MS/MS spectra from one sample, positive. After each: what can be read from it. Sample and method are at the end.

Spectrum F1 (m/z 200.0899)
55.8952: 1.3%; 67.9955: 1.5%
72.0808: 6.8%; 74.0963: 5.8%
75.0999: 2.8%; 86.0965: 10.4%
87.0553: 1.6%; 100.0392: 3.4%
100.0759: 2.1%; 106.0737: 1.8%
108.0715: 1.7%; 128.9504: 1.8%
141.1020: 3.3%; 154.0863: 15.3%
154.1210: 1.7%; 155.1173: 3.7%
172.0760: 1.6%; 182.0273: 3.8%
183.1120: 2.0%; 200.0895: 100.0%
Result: Low-mass fragments fit 154.0863 C8H12NO2+, 100.0759 C5H10NO+, 100.0392 C4H6NO2+, 86.0965 C5H12N+, 74.0963 C4H12N+, 72.0808 C4H10N+. RT = 8.7 min

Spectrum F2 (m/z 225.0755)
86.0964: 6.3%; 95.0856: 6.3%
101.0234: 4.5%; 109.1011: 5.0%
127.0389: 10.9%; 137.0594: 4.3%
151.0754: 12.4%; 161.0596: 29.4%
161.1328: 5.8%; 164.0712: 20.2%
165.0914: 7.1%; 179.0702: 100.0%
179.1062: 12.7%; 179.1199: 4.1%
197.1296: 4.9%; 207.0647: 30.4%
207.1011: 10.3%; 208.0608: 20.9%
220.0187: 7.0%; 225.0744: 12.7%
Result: Ion C11H13O5+, likely [M+H]+ of C11H12O5; structure open. Estimated probability 0.87. RT = 8.8 min.
Annotated peaks: 225.0744 precursor; 207.0647 C11H11O4+ (H2O lost); 179.0702 C10H11O3+ (CH2O2 lost); 161.0596 C10H9O2+ (CH2O2 + H2O lost); 151.0754 C9H11O2+ (C2H2O3 lost); 137.0594 C8H9O2+ (C3H4O3 lost); 127.0389 C6H7O3+ (C5H6O2 lost); 109.1011 C8H13+; 101.0234 C4H5O3+; 95.0856 C7H11+

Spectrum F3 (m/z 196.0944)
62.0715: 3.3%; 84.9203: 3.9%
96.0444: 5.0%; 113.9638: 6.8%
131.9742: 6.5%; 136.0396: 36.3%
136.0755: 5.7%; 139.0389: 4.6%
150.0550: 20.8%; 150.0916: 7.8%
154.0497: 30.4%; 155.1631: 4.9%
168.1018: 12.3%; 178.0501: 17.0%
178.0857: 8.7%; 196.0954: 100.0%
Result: Tentative composition C8H15NNaO3+. Another ion of the same compound would help confirm this. RT = 8.8 min

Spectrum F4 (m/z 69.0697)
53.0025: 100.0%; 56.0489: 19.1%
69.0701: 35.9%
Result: The ion is C5H9+. Possibly formed in the source. RT = 8.8 min

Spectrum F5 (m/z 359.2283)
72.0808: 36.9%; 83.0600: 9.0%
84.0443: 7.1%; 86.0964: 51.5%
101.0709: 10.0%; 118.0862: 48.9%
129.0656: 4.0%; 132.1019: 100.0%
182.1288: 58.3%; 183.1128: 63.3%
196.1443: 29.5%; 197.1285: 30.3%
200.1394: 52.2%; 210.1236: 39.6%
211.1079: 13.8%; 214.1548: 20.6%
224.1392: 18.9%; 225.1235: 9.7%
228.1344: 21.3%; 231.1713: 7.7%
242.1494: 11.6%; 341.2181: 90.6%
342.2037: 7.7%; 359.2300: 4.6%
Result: Tentatively Gln-Val-Leu, CC(C)CC(NC(=O)C(NC(=O)C(N)CCC(N)=O)C(C)C)C(=O)O or a related isomer (C16H30N4O5, [M+H]+). Estimated probability 0.50. RT = 8.8 min.
Annotated peaks: 359.2300 precursor; 341.2181 C16H29N4O4+ (H2O lost); 242.1494 C11H20N3O3+; 228.1344 C10H18N3O3+; 225.1235 C11H17N2O3+; 224.1392 C11H18N3O2+; 214.1548 C10H20N3O2+; 211.1079 C10H15N2O3+; 210.1236 C10H16N3O2+; 200.1394 C9H18N3O2+; 197.1285 C10H17N2O2+; 196.1443 C10H18N3O+; 183.1128 C9H15N2O2+; 182.1288 C9H16N3O+; 132.1019 C6H14NO2+; 129.0656 C5H9N2O2+; 118.0862 C5H12NO2+; 101.0709 C4H9N2O+; 86.0964 C5H12N+; 84.0443 C4H6NO+; 83.0600 C4H7N2+; 72.0808 C4H10N+

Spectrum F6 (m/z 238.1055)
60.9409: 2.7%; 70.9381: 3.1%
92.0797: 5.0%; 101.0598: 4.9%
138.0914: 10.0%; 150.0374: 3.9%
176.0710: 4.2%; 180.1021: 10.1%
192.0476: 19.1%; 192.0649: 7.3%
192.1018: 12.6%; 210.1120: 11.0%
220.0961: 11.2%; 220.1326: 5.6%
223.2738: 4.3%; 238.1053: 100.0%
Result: The ion is C10H17NNaO4+. Another ion of the same compound would help confirm this. RT = 8.8 min

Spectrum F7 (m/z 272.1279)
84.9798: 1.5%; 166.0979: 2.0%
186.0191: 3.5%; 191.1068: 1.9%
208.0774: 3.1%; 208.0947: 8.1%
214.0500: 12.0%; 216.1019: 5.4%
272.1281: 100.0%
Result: Tentative composition C16H18NO3+. Estimated probability 0.81. RT = 8.8 min.
Annotated peaks: 272.1281 precursor; 216.1019 C13H14NO2+ (C3H4O lost); 214.0500 C12H8NO3+ (C4H10 lost); 191.1068 C12H15O2+ (C4H3NO lost); 166.0979 C10H14O2+•

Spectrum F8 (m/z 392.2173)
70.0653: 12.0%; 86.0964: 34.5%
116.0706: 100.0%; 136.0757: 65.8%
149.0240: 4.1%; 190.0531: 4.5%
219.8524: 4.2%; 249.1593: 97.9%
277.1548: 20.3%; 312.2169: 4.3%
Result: Tentatively Tyr-Ile-Pro, CCC(C)C(NC(=O)C(N)Cc1ccc(O)cc1)C(=O)N1CCCC1C(=O)O or a related isomer (C20H29N3O5, [M+H]+). Likely class: Carboxylic acids and derivatives. Estimated probability 0.52. RT = 8.8 min.
Structure candidates for C20H29N3O5 [M+H]+, most likely first: Tyr-Ile-Pro, CCC(C)C(NC(=O)C(N)Cc1ccc(O)cc1)C(=O)N1CCCC1C(=O)O (0.24); Tyr-Leu-Pro, CC(C)CC(NC(=O)C(N)Cc1ccc(O)cc1)C(=O)N1CCCC1C(=O)O (0.05); Leu-Tyr-Pro, CC(C)CC(N)C(=O)NC(Cc1ccc(O)cc1)C(=O)N1CCCC1C(=O)O (0.03); Ile-Tyr-Pro, CCC(C)C(N)C(=O)NC(Cc1ccc(O)cc1)C(=O)N1CCCC1C(=O)O (0.03); other (0.65)
Annotated peaks: 277.1548 C15H21N2O3+; 249.1593 C14H21N2O2+; 149.0240 C8H5O3+; 136.0757 C8H10NO+; 116.0706 C5H10NO2+; 86.0964 C5H12N+; 70.0653 C4H8N+

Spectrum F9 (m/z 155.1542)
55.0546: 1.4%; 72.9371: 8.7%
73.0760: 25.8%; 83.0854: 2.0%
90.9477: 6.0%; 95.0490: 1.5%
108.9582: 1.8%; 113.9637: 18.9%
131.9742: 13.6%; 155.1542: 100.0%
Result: Tentative composition C9H19N2+. The call may need more than this one scan. RT = 8.9 min

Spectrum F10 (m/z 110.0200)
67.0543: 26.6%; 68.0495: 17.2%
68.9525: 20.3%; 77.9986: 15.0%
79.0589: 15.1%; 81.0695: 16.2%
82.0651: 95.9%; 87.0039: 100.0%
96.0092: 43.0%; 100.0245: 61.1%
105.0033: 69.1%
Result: Likely magnesium adduct ion: MgC2H4N3O+. This scan alone may not settle the call. Estimated probability 0.90. RT = 8.9 min

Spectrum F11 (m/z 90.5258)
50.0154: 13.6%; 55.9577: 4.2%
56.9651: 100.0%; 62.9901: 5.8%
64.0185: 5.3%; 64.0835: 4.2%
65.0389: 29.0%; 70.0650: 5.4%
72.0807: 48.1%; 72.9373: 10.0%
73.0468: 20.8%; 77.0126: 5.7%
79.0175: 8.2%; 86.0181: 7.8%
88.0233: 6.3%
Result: Unknown. RT = 8.9 min

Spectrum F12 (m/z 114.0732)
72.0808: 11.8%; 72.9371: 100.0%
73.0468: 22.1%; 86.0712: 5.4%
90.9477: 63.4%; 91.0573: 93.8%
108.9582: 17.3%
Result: No annotation. RT = 8.9 min

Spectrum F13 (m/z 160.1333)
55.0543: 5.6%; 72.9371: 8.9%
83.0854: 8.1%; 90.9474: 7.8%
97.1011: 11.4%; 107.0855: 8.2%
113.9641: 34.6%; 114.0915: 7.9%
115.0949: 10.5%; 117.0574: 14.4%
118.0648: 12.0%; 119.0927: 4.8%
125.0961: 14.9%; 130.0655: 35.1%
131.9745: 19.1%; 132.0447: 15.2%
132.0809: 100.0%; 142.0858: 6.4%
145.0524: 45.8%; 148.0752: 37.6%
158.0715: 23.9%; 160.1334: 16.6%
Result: The ion is C8H18NO2+. RT = 8.9 min

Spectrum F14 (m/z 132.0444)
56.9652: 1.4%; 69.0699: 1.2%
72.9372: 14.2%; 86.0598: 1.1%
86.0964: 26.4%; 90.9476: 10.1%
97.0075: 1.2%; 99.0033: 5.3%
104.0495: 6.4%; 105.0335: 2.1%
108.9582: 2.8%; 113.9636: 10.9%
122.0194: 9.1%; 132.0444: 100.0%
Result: The ion is C8H6NO+. Possibly formed in the source. RT = 8.9 min

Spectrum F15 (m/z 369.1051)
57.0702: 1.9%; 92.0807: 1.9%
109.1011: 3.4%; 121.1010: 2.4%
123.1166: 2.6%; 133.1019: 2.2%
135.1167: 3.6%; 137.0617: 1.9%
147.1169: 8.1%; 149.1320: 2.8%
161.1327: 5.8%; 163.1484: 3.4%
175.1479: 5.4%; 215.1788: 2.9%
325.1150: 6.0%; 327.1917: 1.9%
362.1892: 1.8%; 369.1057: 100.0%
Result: Ion C17H18N2NaO6+, likely [M+Na]+ of C17H18N2O6; structure open. Another ion of the same compound would help confirm this. Estimated probability 0.78. RT = 9.0 min.
Annotated peaks: 369.1057 precursor; 325.1150 C16H18N2NaO4+ (CO2 lost); 147.1169 C11H15+; 135.1167 C10H15+; 133.1019 C10H13+; 123.1166 C9H15+; 121.1010 C9H13+; 109.1011 C8H13+; 57.0702 C4H9+

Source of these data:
Organism or sample type: Homo sapiens
Preparation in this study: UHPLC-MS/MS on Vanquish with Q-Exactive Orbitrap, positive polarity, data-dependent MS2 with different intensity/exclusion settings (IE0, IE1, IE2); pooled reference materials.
Material: stool
Extract: lyophilized
Treatment: omnivore diet
Method: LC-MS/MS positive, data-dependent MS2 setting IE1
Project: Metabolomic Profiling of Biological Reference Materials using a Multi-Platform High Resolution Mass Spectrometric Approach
